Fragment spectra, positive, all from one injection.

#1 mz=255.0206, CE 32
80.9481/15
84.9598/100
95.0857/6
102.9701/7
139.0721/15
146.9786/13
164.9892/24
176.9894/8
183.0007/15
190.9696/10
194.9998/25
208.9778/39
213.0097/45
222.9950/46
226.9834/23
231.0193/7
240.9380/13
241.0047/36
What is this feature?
Likely calcium adduct ion: CaC6H15O6S+. The spectrum may be mixed. Observed at 14.3 min.

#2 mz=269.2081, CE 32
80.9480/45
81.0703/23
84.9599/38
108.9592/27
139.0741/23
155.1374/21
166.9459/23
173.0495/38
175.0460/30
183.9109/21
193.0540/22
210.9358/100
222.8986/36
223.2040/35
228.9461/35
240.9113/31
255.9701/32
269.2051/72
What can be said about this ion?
Unknown. The spectrum may be mixed. Observed at 14.3 min.

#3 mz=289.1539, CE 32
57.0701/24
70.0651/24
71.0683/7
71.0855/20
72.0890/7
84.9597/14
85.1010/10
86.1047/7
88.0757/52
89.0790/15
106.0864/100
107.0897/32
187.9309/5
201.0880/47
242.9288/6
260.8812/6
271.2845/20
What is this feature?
Small ions: 106.0864 C4H12NO2+, 88.0757 C4H10NO+, 85.1010 C6H13+, 71.0855 C5H11+, 70.0651 C4H8N+, 57.0701 C4H9+. Commonly read as 70.0651 (proline immonium), though other structures fit. The spectrum may be mixed. Observed at 14.3 min.

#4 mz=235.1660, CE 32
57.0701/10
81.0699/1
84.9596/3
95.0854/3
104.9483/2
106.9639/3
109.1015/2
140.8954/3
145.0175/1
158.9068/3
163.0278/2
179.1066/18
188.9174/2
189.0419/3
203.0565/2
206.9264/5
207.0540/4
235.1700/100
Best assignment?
Small ions: 109.1015 C8H13+, 95.0854 C7H11+, 81.0699 C6H9+, 57.0701 C4H9+. The spectrum may be mixed. Observed at 14.3 min.

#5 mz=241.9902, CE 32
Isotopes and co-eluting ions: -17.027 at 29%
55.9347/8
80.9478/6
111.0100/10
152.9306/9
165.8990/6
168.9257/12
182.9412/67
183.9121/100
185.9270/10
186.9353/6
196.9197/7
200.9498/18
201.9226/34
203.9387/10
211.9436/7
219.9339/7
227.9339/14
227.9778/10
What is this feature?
Likely inorganic or metal-containing ion. Observed at 14.3 min.

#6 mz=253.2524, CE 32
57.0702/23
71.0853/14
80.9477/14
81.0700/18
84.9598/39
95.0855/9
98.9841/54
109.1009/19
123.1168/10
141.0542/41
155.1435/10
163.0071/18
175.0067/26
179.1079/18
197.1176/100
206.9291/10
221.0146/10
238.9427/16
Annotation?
Best ion formula, uncertain: C17H33O+. This spectrum alone may not be enough to confirm it. Some main peaks are unassigned, so the spectrum may be mixed. The spectrum may be mixed. Observed at 14.3 min.

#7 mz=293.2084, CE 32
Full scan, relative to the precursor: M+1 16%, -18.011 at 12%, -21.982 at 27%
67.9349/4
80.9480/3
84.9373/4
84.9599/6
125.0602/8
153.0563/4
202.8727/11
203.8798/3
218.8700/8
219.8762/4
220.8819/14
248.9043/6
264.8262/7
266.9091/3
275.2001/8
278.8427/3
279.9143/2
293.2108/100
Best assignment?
Likely inorganic or metal-containing ion. Observed at 14.3 min.

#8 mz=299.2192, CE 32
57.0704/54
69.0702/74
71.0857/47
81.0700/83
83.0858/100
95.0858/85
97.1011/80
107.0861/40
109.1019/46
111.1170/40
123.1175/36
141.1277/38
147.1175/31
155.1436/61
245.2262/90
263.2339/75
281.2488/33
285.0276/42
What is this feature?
Small ions: 97.1011 C7H13+, 95.0858 C7H11+, 83.0858 C6H11+, 81.0700 C6H9+, 71.0857 C5H11+, 69.0702 C5H9+, 57.0704 C4H9+. The spectrum may be mixed. Observed at 14.3 min.

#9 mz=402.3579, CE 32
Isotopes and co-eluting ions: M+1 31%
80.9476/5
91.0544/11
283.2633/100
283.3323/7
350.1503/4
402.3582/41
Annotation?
The ion is C23H48NO4+. A better scan would help confirm this. Observed at 14.3 min.
Peak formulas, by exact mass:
  m/z 91.0544 C7H7+
  m/z 283.2633 C18H35O2+
  m/z 402.3582 C23H48NO4+ precursor
Possible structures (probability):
  2-hexadecanoyloxyethyl-bis(2-hydroxyethyl)-methylazanium, CCCCCCCCCCCCCCCC(=O)OCC[N+](C)(CCO)CCO as [M]+ 0.36
  2-(2-prop-2-enoxyethoxy)ethyl hexadecanoate, C=CCOCCOCCOC(=O)CCCCCCCCCCCCCCC as [M+NH4]+ 0.04
  2-[2-[2-(methylamino)ethoxy]ethoxy]ethyl hexadecanoate, CCCCCCCCCCCCCCCC(=O)OCCOCCOCCNC as [M+H]+ 0.04
  other 0.56

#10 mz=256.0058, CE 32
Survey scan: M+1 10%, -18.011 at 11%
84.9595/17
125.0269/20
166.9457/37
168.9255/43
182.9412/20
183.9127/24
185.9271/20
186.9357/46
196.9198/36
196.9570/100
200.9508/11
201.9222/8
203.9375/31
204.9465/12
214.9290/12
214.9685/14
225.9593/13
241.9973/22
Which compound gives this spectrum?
Likely inorganic or metal-containing ion. Observed at 14.3 min.

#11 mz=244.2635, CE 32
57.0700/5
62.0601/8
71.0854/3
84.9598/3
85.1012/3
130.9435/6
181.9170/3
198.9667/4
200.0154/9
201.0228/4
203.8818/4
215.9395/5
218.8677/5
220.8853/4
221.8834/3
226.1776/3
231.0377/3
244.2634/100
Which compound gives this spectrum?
Likely formula C15H33NO ([M+H]+, ion C15H34NO+). The spectrum may be mixed. Observed at 14.3 min.

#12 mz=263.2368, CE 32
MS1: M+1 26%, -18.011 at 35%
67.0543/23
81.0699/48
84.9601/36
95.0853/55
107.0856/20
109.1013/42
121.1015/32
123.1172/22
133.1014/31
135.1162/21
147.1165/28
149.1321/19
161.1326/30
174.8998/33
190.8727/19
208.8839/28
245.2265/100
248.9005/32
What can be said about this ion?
A weak lead: FA 18:2, C18H32O2, [M+H-H2O]+. Observed at 14.3 min.
Peak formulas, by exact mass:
  m/z 67.0543 C5H7+
  m/z 81.0699 C6H9+
  m/z 95.0853 C7H11+
  m/z 107.0856 C8H11+
  m/z 109.1013 C8H13+
  m/z 121.1015 C9H13+
  m/z 123.1172 C9H15+
  m/z 133.1014 C10H13+
  m/z 135.1162 C10H15+
  m/z 147.1165 C11H15+
  m/z 149.1321 C11H17+
  m/z 161.1326 C12H17+
  m/z 245.2265 C18H29+ (H2O lost)

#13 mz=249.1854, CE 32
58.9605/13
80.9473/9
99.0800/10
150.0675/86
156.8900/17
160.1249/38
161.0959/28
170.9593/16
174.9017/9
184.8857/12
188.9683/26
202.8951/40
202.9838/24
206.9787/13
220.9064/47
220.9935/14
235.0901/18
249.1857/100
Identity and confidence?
Best ion formula, uncertain: C16H25O2+. A better scan would help confirm this. The spectrum may be mixed. Observed at 14.3 min.

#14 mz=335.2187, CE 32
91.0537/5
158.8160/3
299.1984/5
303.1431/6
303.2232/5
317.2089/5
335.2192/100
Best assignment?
Best ion formula, uncertain: C18H32NaO4+. A better scan would help confirm this. The spectrum may be mixed. Observed at 14.3 min.
Peak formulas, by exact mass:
  m/z 91.0537 C7H7+
  m/z 317.2089 C18H30NaO3+ (H2O lost)
  m/z 335.2192 C18H32NaO4+ precursor

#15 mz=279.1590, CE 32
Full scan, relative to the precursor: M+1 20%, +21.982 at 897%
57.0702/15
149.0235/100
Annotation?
Tentatively Dibutyl phthalate, CCCCOC(=O)c1ccccc1C(=O)OCCCC or a related isomer (C16H22O4, [M+H]+). Class: Benzene and substituted derivatives. Observed at 14.3 min.
Peak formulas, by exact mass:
  m/z 57.0702 C4H9+
  m/z 149.0235 C8H5O3+
Possible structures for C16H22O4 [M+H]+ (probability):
  Dibutyl phthalate, CCCCOC(=O)c1ccccc1C(=O)OCCCC 0.55
  Diisobutyl phthalate, CC(C)COC(=O)c1ccccc1C(=O)OCC(C)C 0.11
  other 0.34

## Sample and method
Species: Homo sapiens
Mass spectrometer: Thermo Q Exactive HF-X Orbitrap
Clinical group: normal semen quality
Birth outcome: Live birth
Material: seminal plasma
This injection: seminal quality: NSQ
Study: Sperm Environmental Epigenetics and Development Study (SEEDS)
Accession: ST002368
